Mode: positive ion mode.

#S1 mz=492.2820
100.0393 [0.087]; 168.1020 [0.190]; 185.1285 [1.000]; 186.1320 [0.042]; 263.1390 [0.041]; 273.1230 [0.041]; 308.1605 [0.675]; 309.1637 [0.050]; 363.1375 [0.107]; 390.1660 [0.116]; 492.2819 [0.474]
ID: Small ions: 100.0393 C4H6NO2+. No confident formula. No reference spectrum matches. Retention 3.5 min.

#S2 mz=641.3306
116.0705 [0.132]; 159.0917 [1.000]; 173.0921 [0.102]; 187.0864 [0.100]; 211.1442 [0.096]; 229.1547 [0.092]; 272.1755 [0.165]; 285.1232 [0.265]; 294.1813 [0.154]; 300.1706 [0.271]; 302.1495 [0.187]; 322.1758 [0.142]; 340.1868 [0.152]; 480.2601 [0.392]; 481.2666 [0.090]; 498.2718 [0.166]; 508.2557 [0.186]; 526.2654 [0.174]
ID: Small ions: 173.0921 C7H13N2O3+, 159.0917 C10H11N2+, 116.0705 C5H10NO2+. No confident formula. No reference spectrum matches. Retention 3.5 min.

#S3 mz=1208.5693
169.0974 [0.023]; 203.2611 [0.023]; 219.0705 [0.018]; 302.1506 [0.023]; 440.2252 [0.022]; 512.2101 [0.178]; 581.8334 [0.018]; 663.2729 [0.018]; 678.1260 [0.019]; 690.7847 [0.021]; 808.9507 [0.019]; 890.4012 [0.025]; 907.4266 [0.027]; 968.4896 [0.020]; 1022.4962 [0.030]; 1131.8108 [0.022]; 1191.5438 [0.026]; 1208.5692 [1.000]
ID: Tentative composition C54H86N11O16S2+. Another ion of the same compound would help confirm this. (p = 0.67). Retention 3.5 min.
Fragment ions: 1191.5438 C54H83N10O16S2+ loss of NH3; 1208.5692 precursor

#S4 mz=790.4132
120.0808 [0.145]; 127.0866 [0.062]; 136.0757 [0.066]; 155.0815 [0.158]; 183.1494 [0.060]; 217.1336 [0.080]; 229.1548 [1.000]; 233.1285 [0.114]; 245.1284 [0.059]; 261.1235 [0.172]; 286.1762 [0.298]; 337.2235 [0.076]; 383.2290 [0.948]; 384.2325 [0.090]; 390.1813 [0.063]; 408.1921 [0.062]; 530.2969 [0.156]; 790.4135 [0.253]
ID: Likely CCC(C)C(NC(=O)C1CCCN1C(=O)CNC(=O)C1CCCN1C(=O)C(Cc1ccccc1)NC(=O)C1CCCN1C(=O)C(N)Cc1ccc(O)cc1)C(=O)O or a close isomer (C41H55N7O9, [M+H]+). (p = 0.72). Retention 3.7 min.
Candidates for C41H55N7O9 [M+H]+, with the chance of each: CCC(C)C(NC(=O)C1CCCN1C(=O)CNC(=O)C1CCCN1C(=O)C(Cc1ccccc1)NC(=O)C1CCCN1C(=O)C(N)Cc1ccc(O)cc1)C(=O)O 0.72; none of these 0.28
Fragment ions: 120.0808 C8H10N+; 127.0866 C6H11N2O+; 136.0757 C8H10NO+; 155.0815 C7H11N2O2+; 183.1494 C10H19N2O+; 217.1336 C13H17N2O+; 229.1548 C11H21N2O3+; 233.1285 C13H17N2O2+; 245.1284 C14H17N2O2+; 261.1235 C14H17N2O3+; 390.1813 C23H24N3O3+; 530.2969 C27H40N5O6+; 790.4135 precursor

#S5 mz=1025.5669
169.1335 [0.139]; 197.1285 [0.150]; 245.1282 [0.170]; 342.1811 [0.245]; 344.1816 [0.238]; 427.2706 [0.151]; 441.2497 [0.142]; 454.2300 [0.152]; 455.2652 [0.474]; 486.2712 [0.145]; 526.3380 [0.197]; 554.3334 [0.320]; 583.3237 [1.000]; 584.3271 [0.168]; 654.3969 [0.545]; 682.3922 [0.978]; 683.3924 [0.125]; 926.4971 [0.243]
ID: Tentative composition C50H77N10O13+. (p = 0.52). Retention 3.7 min.
Fragment ions: 169.1335 C9H17N2O+; 197.1285 C10H17N2O2+; 245.1282 C14H17N2O2+; 342.1811 C19H24N3O3+; 926.4971 C45H68N9O12+ loss of C5H9NO

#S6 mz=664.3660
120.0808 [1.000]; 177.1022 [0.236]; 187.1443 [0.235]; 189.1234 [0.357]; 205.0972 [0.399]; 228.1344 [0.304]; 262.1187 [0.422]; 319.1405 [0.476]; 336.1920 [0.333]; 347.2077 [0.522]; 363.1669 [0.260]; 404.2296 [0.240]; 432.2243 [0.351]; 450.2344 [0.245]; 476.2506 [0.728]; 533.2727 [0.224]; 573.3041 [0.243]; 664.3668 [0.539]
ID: Tentative composition C31H50N7O9+. (p = 0.83). Retention 3.8 min.
Fragment ions: 120.0808 C8H10N+; 177.1022 C10H13N2O+; 187.1443 C9H19N2O2+; 189.1234 C8H17N2O3+; 205.0972 C11H13N2O2+; 228.1344 C10H18N3O3+; 262.1187 C13H16N3O3+; 450.2344 C21H32N5O6+; 476.2506 C23H34N5O6+; 573.3041 C28H41N6O7+ loss of C3H9NO2; 664.3668 precursor

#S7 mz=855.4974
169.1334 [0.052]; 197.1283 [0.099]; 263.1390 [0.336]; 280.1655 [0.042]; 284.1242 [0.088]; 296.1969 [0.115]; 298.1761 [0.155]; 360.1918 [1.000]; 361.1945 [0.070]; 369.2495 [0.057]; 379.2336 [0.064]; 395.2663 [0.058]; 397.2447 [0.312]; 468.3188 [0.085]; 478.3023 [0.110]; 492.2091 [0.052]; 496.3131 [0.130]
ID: [M+H]+ of C43H66N8O10; a weak lead is CC(C)C(NC(=O)C(NC(=O)C1CCCN1C(=O)C(N)C(C)O)C(C)C)C(=O)NC(C(=O)N1CCCC1C(=O)N1CCCC1C(=O)NC(Cc1ccccc1)C(=O)O)C(C)C or something close to it. (p = 0.62). Retention 3.8 min.
Candidates for C43H66N8O10 [M+H]+, with the chance of each: CC(C)C(NC(=O)C(NC(=O)C1CCCN1C(=O)C(N)C(C)O)C(C)C)C(=O)NC(C(=O)N1CCCC1C(=O)N1CCCC1C(=O)NC(Cc1ccccc1)C(=O)O)C(C)C 0.62; none of these 0.38
Fragment ions: 169.1334 C9H17N2O+; 197.1283 C10H17N2O2+; 263.1390 C14H19N2O3+; 280.1655 C14H22N3O3+; 296.1969 C15H26N3O3+; 492.2091 C22H30N5O8+

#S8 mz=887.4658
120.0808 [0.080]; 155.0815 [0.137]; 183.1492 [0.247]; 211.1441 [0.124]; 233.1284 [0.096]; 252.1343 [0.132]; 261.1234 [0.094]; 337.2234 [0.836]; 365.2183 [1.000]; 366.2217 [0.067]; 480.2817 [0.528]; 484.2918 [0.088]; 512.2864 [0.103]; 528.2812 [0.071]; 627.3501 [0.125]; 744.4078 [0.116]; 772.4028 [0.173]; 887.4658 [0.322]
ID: Likely formula C46H62N8O10 ([M+H]+, ion C46H63N8O10+). Likely class: Carboxylic acids and derivatives. (p = 0.78). Retention 3.9 min.
Candidates for C46H62N8O10 [M+H]+, with the chance of each: CCC(C)C(NC(=O)C1CCCN1C(=O)CNC(=O)C1CCCN1C(=O)C(Cc1ccccc1)NC(=O)C1CCCN1C(=O)C(N)Cc1ccc(O)cc1)C(=O)N1CCCC1C(=O)O 0.30; CC(C)CC(NC(=O)C1CCCN1C(=O)CNC(=O)C1CCCN1C(=O)C(Cc1ccccc1)NC(=O)C1CCCN1C(=O)C(N)Cc1ccc(O)cc1)C(=O)N1CCCC1C(=O)O (in silico) 0.03; none of these 0.67
Fragment ions: 120.0808 C8H10N+; 155.0815 C7H11N2O2+; 183.1492 C10H19N2O+; 211.1441 C11H19N2O2+; 233.1284 C13H17N2O2+; 252.1343 C12H18N3O3+; 261.1234 C14H17N2O3+; 887.4658 precursor

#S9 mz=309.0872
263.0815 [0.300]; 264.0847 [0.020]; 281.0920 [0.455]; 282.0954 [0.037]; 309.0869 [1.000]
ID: Likely Flazin, O=C(O)c1cc2c([nH]c3ccccc32)c(-c2ccc(CO)o2)n1 (C17H12N2O4, [M+H]+). (p = 0.76). Retention 4.0 min.
Candidates for C17H12N2O4 [M+H]+, with the chance of each: Flazin, O=C(O)c1cc2c([nH]c3ccccc32)c(-c2ccc(CO)o2)n1 0.76; none of these 0.24
Fragment ions: 263.0815 C16H11N2O2+ loss of CH2O2; 281.0920 C16H13N2O3+ loss of CO; 309.0869 precursor

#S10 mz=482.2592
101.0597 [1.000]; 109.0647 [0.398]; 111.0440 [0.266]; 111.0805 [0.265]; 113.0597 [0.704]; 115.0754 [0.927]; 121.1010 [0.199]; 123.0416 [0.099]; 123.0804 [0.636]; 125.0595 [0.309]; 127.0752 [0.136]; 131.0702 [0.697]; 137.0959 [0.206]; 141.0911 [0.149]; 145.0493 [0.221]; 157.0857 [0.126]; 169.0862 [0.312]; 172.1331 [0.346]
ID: Tentative formulas, best first: C21H40NO11+ 0.86. Assuming C21H40NO11+: main product ions: 172.1331 C9H18NO2+, 169.0862 C9H13O3+, 157.0857 C8H13O3+, 145.0493 C6H9O4+, 141.0911 C8H13O2+, 137.0959 C9H13O+, 131.0702 C6H11O3+, 127.0752 C7H11O2+, 125.0595 C7H9O2+, 123.0804 C8H11O+, 121.1010 C9H13+, 115.0754 C6H11O2+, 113.0597 C6H9O2+, 111.0805 C7H11O+, 111.0440 C6H7O2+, 109.0647 C7H9O+, 101.0597 C5H9O2+. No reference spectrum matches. Retention 4.9 min.

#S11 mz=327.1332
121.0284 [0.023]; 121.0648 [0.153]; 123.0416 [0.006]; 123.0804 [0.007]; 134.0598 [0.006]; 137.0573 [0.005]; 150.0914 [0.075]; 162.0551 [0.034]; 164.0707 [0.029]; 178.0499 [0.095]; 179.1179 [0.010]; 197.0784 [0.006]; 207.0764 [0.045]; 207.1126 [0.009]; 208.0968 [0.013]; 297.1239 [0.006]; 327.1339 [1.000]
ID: Likely formula C18H18N2O4 ([M+H]+, ion C18H19N2O4+). (p = 0.86). Retention 5.0 min.
Fragment ions: 121.0284 C7H5O2+; 121.0648 C8H9O+; 123.0804 C8H11O+; 134.0598 C8H8NO+; 150.0914 C9H12NO+; 162.0551 C9H8NO2+; 164.0707 C9H10NO2+; 178.0499 C9H8NO3+; 179.1179 C10H15N2O+; 207.0764 C10H11N2O3+; 207.1126 C11H15N2O2+; 208.0968 C11H14NO3+; 297.1239 C17H17N2O3+ loss of CH2O; 327.1339 precursor

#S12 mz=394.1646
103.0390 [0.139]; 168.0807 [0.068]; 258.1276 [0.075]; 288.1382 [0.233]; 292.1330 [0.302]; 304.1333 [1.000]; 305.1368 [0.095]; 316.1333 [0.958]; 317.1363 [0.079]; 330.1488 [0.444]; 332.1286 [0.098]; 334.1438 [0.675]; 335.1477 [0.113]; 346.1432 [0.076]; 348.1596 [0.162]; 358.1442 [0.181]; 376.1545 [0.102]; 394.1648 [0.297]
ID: Likely formula C23H23NO5 ([M+H]+, ion C23H24NO5+). (p = 0.73). Retention 5.1 min.
Fragment ions: 103.0390 C4H7O3+; 168.0807 C12H10N+; 258.1276 C19H16N+; 288.1382 C20H18NO+; 292.1330 C19H18NO2+; 304.1333 C20H18NO2+ loss of C3H6O3; 316.1333 C21H18NO2+ loss of C2H6O3; 330.1488 C22H20NO2+ loss of CH2O2 + H2O; 332.1286 C21H18NO3+ loss of C2H6O2; 334.1438 C21H20NO3+ loss of C2H4O2; 346.1432 C22H20NO3+ loss of CH4O2; 348.1596 C22H22NO3+ loss of CH2O2; 358.1442 C23H20NO3+ loss of 2 H2O; 376.1545 C23H22NO4+ loss of H2O; 394.1648 precursor

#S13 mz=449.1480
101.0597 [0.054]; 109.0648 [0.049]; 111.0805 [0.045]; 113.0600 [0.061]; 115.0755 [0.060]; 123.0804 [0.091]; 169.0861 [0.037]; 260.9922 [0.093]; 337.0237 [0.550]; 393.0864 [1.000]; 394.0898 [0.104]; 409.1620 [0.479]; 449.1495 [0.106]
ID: Losses from the precursor: C4H8 to 393.0864. Small ions: 115.0755 C6H11O2+, 113.0600 C6H9O2+, 101.0597 C5H9O2+. No confident formula. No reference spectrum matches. Retention 5.8 min.

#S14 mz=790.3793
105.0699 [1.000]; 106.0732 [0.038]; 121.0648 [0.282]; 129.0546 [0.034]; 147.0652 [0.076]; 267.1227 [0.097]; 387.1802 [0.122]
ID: Tentative composition C44H56NO12+. Another ion of the same compound would help confirm this. (p = 0.61). Retention 5.9 min.
Fragment ions: 105.0699 C8H9+; 121.0648 C8H9O+; 147.0652 C6H11O4+; 267.1227 C14H19O5+; 387.1802 C22H27O6+

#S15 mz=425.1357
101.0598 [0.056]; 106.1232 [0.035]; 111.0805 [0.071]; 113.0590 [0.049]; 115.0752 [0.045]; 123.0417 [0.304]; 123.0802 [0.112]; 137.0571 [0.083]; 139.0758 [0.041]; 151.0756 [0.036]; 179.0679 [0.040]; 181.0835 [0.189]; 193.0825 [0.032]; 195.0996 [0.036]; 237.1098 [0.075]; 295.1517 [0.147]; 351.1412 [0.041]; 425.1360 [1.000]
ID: Small ions: 101.0598 C5H9O2+. Tentative formulas, best first: C17H26N2NaO7S+ 0.18. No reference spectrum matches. Retention 5.9 min.

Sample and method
Sample origin: Streptomyces sp.
Instrument: Q Exactive
Study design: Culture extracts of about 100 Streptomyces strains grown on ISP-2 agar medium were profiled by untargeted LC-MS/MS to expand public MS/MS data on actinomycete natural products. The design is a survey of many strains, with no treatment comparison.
Medium: ISP-2 agar
Extract: methanol
Method: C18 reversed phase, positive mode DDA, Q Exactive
Material: culture extract
Time: 14 days
Project: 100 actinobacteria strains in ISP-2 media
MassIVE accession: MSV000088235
